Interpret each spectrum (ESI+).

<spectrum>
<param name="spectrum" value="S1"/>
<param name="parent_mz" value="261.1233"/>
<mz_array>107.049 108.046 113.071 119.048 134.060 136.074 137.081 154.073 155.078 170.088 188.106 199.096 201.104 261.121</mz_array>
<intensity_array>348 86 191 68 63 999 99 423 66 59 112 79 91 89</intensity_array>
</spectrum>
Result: [M+H]+ of C14H16N2O3; probably cyclo(tyrosyl-prolyl), O=C1NC(Cc2ccc(O)cc2)C(=O)N2CCCC12 or a near isomer. Likely class: Carboxylic acids and derivatives. Confidence 0.89. Retention time: 1.5 min.
Assigned peaks: 107.049 = C7H7O+ (loss of C7H10N2O2); 113.071 = C5H9N2O+ (loss of C9H8O2); 119.048 = C8H7O+ (loss of C6H10N2O2); 134.060 = C8H8NO+ (loss of C6H9NO2); 136.074 = C8H10NO+ (loss of C6H7NO2); 188.106 = C12H14NO+ (loss of C2H3NO2); 261.121 = C14H17N2O3+ (precursor)
Structure candidates for C14H16N2O3 [M+H]+, most likely first: cyclo(tyrosyl-prolyl), O=C1NC(Cc2ccc(O)cc2)C(=O)N2CCCC12 35%; O=C1NC(Cc2cccc(O)c2)C(=O)N2CCCC12 (in silico) 3%; none of these 62%

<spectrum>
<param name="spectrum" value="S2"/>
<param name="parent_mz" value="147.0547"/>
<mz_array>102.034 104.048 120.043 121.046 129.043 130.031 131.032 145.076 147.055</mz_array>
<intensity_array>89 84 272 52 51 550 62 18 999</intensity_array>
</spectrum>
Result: C8H7N2O+; most likely C8H6N2O as [M+H]+. No structure assigned. Retention time: 1.5 min.

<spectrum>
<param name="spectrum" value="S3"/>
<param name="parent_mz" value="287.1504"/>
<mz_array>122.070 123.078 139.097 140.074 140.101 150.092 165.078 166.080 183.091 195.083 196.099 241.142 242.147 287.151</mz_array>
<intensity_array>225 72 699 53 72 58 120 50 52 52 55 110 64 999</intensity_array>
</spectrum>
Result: Formula candidates: C15H19N4O2+ 0.29. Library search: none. Retention time: 1.7 min.

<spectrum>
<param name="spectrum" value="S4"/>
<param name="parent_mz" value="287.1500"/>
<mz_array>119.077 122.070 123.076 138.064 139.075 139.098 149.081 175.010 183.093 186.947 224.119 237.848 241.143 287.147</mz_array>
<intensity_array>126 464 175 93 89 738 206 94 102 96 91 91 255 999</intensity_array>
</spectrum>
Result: Mass differences fit CH2O2 to 241.143. No confident formula. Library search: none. Retention time: 1.7 min.

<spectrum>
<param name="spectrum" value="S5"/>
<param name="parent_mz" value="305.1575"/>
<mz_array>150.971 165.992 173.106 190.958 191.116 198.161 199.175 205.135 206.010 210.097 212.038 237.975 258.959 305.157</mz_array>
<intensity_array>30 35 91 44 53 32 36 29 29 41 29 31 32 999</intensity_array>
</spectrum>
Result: No confident formula. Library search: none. Retention time: 2.0 min.

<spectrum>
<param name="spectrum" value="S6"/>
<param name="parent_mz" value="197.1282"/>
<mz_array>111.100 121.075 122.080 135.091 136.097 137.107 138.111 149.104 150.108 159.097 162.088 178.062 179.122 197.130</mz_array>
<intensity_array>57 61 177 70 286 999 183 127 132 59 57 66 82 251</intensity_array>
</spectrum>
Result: C10H17N2O2+; most likely C10H16N2O2 as [M+H]+. No structure assigned. This scan alone may not settle the call. Confidence 0.82. Retention time: 2.2 min.
Assigned peaks: 121.075 = C7H9N2+ (loss of C3H8O2); 135.091 = C8H11N2+ (loss of C2H6O2); 137.107 = C8H13N2+ (loss of C2H4O2); 197.130 = C10H17N2O2+ (precursor)

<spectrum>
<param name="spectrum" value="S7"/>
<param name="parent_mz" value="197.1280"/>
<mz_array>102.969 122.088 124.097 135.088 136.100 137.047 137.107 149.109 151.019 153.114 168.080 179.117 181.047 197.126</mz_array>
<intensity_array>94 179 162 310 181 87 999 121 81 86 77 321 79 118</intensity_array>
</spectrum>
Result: C10H17N2O2+; most likely C10H16N2O2 as [M+H]+. No structure assigned. Confidence 0.88. Retention time: 2.3 min.
Assigned peaks: 137.107 = C8H13N2+ (loss of C2H4O2); 179.117 = C10H15N2O+ (loss of H2O); 197.126 = C10H17N2O2+ (precursor)

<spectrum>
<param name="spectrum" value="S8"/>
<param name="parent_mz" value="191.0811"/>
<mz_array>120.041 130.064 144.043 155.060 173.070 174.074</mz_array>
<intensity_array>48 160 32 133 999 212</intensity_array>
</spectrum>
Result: [M+H]+ of C10H10N2O2, probably 2-[(1S)-1-hydroxyethyl]-1H-quinazolin-4-one, CC(O)c1nc(O)c2ccccc2n1. Likely class: Diazanaphthalenes. Confidence 0.80. Retention time: 2.4 min.
Assigned peaks: 130.064 = C9H8N+ (loss of CH3NO2); 155.060 = C10H7N2+ (loss of 2 H2O); 173.070 = C10H9N2O+ (loss of H2O)
Structure candidates for C10H10N2O2 [M+H]+, most likely first: 2-[(1S)-1-hydroxyethyl]-1H-quinazolin-4-one, CC(O)c1nc(O)c2ccccc2n1 80%; 4-(2-hydroxyethyl)-3H-quinazolin-2-one, O=c1nc2ccccc2c(CCO)[nH]1 4%; none of these 16%

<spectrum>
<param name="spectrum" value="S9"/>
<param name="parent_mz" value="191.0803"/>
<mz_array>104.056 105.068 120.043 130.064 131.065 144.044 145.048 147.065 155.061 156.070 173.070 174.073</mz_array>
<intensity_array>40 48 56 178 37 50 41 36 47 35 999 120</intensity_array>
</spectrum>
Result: C10H11N2O2+; most likely C10H10N2O2 as [M+H]+. No structure assigned. This scan alone may not settle the call. Confidence 0.80. Retention time: 2.4 min.
Assigned peaks: 120.043 = C7H6NO+ (loss of C3H5NO); 130.064 = C9H8N+ (loss of CH3NO2); 144.044 = C9H6NO+ (loss of CH5NO); 155.061 = C10H7N2+ (loss of 2 H2O); 173.070 = C10H9N2O+ (loss of H2O)

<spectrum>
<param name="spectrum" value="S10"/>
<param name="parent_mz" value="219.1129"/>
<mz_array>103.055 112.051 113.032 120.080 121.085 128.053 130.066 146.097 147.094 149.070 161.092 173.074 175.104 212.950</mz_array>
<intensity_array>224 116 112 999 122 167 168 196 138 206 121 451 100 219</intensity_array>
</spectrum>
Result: C12H15N2O2+; most likely C12H14N2O2 as [M+H]+. No structure assigned. Confidence 0.83. Retention time: 2.5 min.
Assigned peaks: 103.055 = C8H7+ (loss of C4H8N2O2); 120.080 = C8H10N+ (loss of C4H5NO2); 130.066 = C9H8N+ (loss of C3H7NO2); 146.097 = C10H12N+ (loss of C2H3NO2); 149.070 = C8H9N2O+ (loss of C4H6O)

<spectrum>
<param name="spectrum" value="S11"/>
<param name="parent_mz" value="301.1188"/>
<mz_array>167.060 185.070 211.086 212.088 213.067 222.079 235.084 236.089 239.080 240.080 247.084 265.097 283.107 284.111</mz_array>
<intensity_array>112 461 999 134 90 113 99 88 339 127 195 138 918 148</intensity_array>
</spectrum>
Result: Tentatively 3,4,5-trihydroxy-1-(9H-pyrido[3,4-b]indol-1-yl)pentan-1-one, O=C(CC(O)C(O)CO)c1nccc2c1[nH]c1ccccc12 (C16H16N2O4, [M+H]+). Likely class: Harmala alkaloids. Confidence 0.52. Retention time: 2.6 min.
Assigned peaks: 167.060 = C11H7N2+ (loss of C5H10O4); 185.070 = C11H9N2O+ (loss of C5H8O3); 211.086 = C13H11N2O+ (loss of C3H6O3); 213.067 = C12H9N2O2+ (loss of C4H8O2); 235.084 = C15H11N2O+ (loss of CH6O3); 239.080 = C14H11N2O2+ (loss of C2H6O2); 265.097 = C16H13N2O2+ (loss of 2 H2O); 283.107 = C16H15N2O3+ (loss of H2O)
Structure candidates for C16H16N2O4 [M+H]+, most likely first: 3,4,5-trihydroxy-1-(9H-pyrido[3,4-b]indol-1-yl)pentan-1-one, O=C(CC(O)C(O)CO)c1nccc2c1[nH]c1ccccc12 52%; none of these 48%

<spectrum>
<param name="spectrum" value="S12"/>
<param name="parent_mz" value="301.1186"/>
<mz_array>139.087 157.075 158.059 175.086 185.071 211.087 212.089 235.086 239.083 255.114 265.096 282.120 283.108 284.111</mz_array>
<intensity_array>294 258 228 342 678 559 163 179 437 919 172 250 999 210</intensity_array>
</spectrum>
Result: Tentatively 3,4,5-trihydroxy-1-(9H-pyrido[3,4-b]indol-1-yl)pentan-1-one, O=C(CC(O)C(O)CO)c1nccc2c1[nH]c1ccccc12 (C16H16N2O4, [M+H]+). Confidence 0.51. Retention time: 2.6 min.
Assigned peaks: 139.087 = C7H11N2O+ (loss of C9H6O3); 157.075 = C10H9N2+ (loss of C6H8O4); 158.059 = C10H8NO+ (loss of C6H9NO3); 175.086 = C10H11N2O+ (loss of C6H6O3); 185.071 = C11H9N2O+ (loss of C5H8O3); 211.087 = C13H11N2O+ (loss of C3H6O3); 235.086 = C15H11N2O+ (loss of CH6O3); 239.083 = C14H11N2O2+ (loss of C2H6O2); 255.114 = C15H15N2O2+ (loss of CH2O2); 265.096 = C16H13N2O2+ (loss of 2 H2O); 283.108 = C16H15N2O3+ (loss of H2O)
Structure candidates for C16H16N2O4 [M+H]+, most likely first: 3,4,5-trihydroxy-1-(9H-pyrido[3,4-b]indol-1-yl)pentan-1-one, O=C(CC(O)C(O)CO)c1nccc2c1[nH]c1ccccc12 51%; 3,4,5-trihydroxy-2-(9H-pyrido[3,4-b]indol-1-yl)pentanal, O=CC(c1nccc2c1[nH]c1ccccc12)C(O)C(O)CO 4%; none of these 45%

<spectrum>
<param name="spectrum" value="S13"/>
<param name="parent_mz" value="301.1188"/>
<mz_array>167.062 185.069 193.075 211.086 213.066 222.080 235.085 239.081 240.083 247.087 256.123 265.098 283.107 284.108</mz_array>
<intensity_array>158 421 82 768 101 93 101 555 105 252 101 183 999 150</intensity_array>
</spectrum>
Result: Tentatively 3,4,5-trihydroxy-1-(9H-pyrido[3,4-b]indol-1-yl)pentan-1-one, O=C(CC(O)C(O)CO)c1nccc2c1[nH]c1ccccc12 (C16H16N2O4, [M+H]+). Likely class: Harmala alkaloids. Confidence 0.61. Retention time: 2.8 min.
Assigned peaks: 185.069 = C11H9N2O+ (loss of C5H8O3); 193.075 = C13H9N2+ (loss of C3H8O4); 211.086 = C13H11N2O+ (loss of C3H6O3); 213.066 = C12H9N2O2+ (loss of C4H8O2); 235.085 = C15H11N2O+ (loss of CH6O3); 239.081 = C14H11N2O2+ (loss of C2H6O2); 247.087 = C16H11N2O+ (loss of 3 H2O); 265.098 = C16H13N2O2+ (loss of 2 H2O); 283.107 = C16H15N2O3+ (loss of H2O)
Structure candidates for C16H16N2O4 [M+H]+, most likely first: 3,4,5-trihydroxy-1-(9H-pyrido[3,4-b]indol-1-yl)pentan-1-one, O=C(CC(O)C(O)CO)c1nccc2c1[nH]c1ccccc12 61%; 3,4,5-trihydroxy-2-(9H-pyrido[3,4-b]indol-1-yl)pentanal, O=CC(c1nccc2c1[nH]c1ccccc12)C(O)C(O)CO 3%; none of these 36%

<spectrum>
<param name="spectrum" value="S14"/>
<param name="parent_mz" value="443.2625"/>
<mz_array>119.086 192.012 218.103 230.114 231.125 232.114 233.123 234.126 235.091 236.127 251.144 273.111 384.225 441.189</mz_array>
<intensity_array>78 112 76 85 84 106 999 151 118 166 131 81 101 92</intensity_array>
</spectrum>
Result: The ion is C22H36N4NaO4+. This scan alone may not settle the call. Confidence 0.95. Retention time: 2.9 min.
Assigned peaks: 119.086 = C9H11+; 236.127 = C13H18NO3+

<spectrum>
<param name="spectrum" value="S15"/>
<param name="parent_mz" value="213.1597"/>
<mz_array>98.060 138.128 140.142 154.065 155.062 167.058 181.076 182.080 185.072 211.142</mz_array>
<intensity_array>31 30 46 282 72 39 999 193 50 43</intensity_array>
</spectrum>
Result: Best ion formula, uncertain: C11H21N2O2+. Much of the strong signal is not assigned to this ion. Retention time: 2.9 min.

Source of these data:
Organism or sample type: Actinomycetes
Data set: T ISH SEVEN STRAIN MODELLING
